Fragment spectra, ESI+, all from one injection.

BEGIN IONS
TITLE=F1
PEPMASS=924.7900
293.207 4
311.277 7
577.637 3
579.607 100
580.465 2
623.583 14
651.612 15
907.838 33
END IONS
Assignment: Ion formula probably C59H106NO6+. It comes off at 70.4 min.
Fragment ions: m/z 579.607 C39H79O2+

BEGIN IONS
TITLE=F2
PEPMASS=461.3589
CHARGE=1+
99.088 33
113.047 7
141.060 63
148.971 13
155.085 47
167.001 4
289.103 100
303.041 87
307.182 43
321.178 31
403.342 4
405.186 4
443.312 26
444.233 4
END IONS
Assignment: Ion formula C29H49O4+; adduct and structure open. A better scan would help confirm this. Much of the strong signal is not assigned to this ion. It comes off at 70.5 min.

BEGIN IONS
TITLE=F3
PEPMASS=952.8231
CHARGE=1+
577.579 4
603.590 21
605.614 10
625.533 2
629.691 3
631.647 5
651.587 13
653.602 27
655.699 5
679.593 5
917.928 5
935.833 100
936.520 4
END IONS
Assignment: Ion formula C61H110NO6+; adduct and structure open. A better scan would help confirm this. It comes off at 70.5 min.

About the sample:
Organism or sample type: Mus musculus
Instrument: LTQ Orbitrap Velos
Study design: Mouse lungs were collected after infection with wild-type H7N9 influenza virus, mutant H7N9 viruses or mock inoculum. Lipidomics was measured at 1, 2, 4 and 7 days post infection to follow the host lipid response over time.
Sample: time: 1 days; material: lung; method: lipidomics LC-MS/MS positive mode, LTQ Orbitrap Velos
Data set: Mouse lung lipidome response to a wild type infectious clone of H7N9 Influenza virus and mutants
